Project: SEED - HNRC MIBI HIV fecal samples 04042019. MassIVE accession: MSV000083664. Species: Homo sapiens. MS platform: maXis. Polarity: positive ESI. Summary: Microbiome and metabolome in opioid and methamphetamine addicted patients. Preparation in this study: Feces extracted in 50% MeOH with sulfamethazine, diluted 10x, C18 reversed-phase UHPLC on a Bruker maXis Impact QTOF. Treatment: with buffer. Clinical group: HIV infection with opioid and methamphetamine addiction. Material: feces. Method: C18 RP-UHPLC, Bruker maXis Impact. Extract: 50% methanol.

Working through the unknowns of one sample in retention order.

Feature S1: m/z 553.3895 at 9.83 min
BIG PEAKS: 313.181 [C15H30NaO3S+], 553.389 [C30H58NaO5S+ precursor] | MID-SIZE PEAKS: 314.185 | SMALL PEAKS: 550.629, 263.198 [C15H28NaO2+], 551.633, 262.253, 315.180
ID: Likely formula C30H58O5S ([M+Na]+, ion C30H58NaO5S+).
Possible structures for C30H58O5S [M+Na]+ (probability): Didodecyl 3,3'-sulphinylbispropionate, CCCCCCCCCCCCOC(=O)CC[S+]([O-])CCC(=O)OCCCCCCCCCCCC (37%); something else (63%)

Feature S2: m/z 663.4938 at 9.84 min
BIG PEAKS: 663.491 [C36H68N2NaO7+ precursor] | MID-SIZE PEAKS: 421.269 [C21H38N2NaO5+], 576.464 [C35H62NO5+ (loss of CH6NNaO2)] | SMALL PEAKS: 422.271, 625.414, 577.463, 645.487, 646.479, 626.419, 128.031, 334.236 [C18H33NNaO3+], 623.393, 627.432, 624.415, 403.255, 629.447, 601.513, 558.449 [C33H61NNaO4+]
ID: Tentatively Topostin D (D640), CCCCCCCCCCCCCC(CC(=O)NCC(=O)NC(CO)C(=O)O)OC(=O)CCCCCCCCCCCC(C)C or a related isomer (C36H68N2O7, [M+Na]+). A better scan would help confirm this.
Possible structures for C36H68N2O7 [M+Na]+ (probability): CC(C)CCCCCCCCCCCC(=O)OC(CCCCCCCCCCC(C)C)CC(=O)NCC(=O)NC(CO)C(=O)O (28%); NAGlySer 15:0/16:0, CCCCCCCCCCCCCCC(=O)OC(CCCCCCCC)CCCCCCC(=O)NCC(=O)NC(CO)C(=O)O (13%); Topostin D (D640), CCCCCCCCCCCCCC(CC(=O)NCC(=O)NC(CO)C(=O)O)OC(=O)CCCCCCCCCCCC(C)C (10%); something else (49%)

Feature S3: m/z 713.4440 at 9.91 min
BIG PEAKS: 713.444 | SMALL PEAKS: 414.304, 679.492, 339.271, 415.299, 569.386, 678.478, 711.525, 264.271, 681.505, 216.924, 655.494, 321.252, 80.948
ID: Composition C36H66NaO12+; not identified further. This ion alone may not settle the call.

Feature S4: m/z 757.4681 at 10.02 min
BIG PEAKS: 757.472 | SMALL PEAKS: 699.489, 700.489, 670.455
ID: Tentative composition C38H70NaO13+. This ion alone may not settle the call.

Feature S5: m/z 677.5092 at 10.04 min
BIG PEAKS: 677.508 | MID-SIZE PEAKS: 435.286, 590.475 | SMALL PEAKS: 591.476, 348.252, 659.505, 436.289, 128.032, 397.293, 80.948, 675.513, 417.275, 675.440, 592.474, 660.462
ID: Composition C37H70N2NaO7+; not identified further. This ion alone may not settle the call.

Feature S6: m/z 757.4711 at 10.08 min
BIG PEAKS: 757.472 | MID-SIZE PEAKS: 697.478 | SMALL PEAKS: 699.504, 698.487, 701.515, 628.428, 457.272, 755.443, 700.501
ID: Tentative composition C38H70NaO13+. This ion alone may not settle the call.

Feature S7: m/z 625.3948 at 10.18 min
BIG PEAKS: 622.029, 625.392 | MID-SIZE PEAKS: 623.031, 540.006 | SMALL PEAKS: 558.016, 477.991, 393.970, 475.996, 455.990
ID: Tentative composition C34H57O10+. The call may need more than this one scan. Some main peaks are unassigned, so the spectrum may be mixed.

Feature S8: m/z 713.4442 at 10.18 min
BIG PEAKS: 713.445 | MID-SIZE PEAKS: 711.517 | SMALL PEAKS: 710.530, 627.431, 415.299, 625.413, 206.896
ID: Tentative composition C36H66NaO12+. This ion alone may not settle the call.

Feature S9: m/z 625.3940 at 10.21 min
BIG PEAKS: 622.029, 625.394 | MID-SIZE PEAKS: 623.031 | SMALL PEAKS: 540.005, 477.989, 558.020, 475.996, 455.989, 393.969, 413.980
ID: Tentative composition C34H57O10+. The call may need more than this one scan. Some main peaks are unassigned, so the spectrum may be mixed.

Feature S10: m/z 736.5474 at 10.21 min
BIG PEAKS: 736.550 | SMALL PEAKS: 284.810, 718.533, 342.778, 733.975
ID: Tentative composition C44H75NNaO6+. A better scan would help confirm this.

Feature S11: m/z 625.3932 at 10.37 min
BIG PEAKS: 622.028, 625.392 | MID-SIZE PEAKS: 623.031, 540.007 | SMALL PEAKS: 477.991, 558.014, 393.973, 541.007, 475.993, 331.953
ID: Composition C32H58NaO10+; not identified further. This ion alone may not settle the call. Some main peaks are unassigned, so the spectrum may be mixed.

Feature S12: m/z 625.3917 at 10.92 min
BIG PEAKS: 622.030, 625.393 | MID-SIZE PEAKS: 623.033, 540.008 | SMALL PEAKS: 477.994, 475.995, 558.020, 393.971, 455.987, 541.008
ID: Composition C32H58NaO10+; not identified further. This ion alone may not settle the call. Some main peaks are unassigned, so the spectrum may be mixed.

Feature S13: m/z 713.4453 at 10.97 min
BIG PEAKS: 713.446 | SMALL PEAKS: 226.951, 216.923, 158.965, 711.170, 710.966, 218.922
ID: Tentative composition C36H66NaO12+. This ion alone may not settle the call.

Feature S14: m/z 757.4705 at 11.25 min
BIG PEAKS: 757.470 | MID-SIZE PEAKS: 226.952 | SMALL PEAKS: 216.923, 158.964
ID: Tentative composition C38H70NaO13+. This ion alone may not settle the call.

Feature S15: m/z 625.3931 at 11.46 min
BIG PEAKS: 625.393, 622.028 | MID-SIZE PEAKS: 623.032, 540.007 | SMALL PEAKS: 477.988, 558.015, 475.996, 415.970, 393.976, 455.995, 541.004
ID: Tentative composition C32H58NaO10+. This ion alone may not settle the call. Some main peaks are unassigned, so the spectrum may be mixed.

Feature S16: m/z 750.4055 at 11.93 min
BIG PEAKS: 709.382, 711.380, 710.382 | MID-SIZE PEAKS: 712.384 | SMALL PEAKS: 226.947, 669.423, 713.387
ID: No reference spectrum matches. Ranked ion formulas (unconfirmed): C37H61NNaO13+ (score 0.12, explains 76%).

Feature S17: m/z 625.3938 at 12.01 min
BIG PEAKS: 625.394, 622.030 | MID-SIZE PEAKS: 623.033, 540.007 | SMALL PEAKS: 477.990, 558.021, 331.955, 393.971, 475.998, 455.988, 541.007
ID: Composition C32H58NaO10+; not identified further. This ion alone may not settle the call. Some main peaks are unassigned, so the spectrum may be mixed.

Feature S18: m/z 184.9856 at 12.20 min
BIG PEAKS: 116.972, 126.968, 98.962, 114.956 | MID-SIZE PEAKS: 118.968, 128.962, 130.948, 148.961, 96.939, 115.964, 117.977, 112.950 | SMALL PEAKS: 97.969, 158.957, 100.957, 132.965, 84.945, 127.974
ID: Reads as inorganic or metal-containing ion.

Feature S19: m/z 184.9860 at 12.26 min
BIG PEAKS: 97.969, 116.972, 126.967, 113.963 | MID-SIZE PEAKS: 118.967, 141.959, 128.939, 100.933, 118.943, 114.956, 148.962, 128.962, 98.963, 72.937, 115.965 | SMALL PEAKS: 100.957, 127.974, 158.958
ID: Reads as inorganic or metal-containing ion.

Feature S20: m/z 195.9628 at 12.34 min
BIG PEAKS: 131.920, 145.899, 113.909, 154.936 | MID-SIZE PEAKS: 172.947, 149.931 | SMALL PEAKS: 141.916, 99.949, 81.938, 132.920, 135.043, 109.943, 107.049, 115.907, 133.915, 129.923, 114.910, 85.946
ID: Reads as inorganic or metal-containing ion.

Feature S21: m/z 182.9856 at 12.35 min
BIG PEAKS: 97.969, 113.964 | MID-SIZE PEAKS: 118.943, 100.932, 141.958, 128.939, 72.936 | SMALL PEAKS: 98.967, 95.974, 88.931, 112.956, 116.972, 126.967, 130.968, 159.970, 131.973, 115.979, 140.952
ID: Reads as inorganic or metal-containing ion.
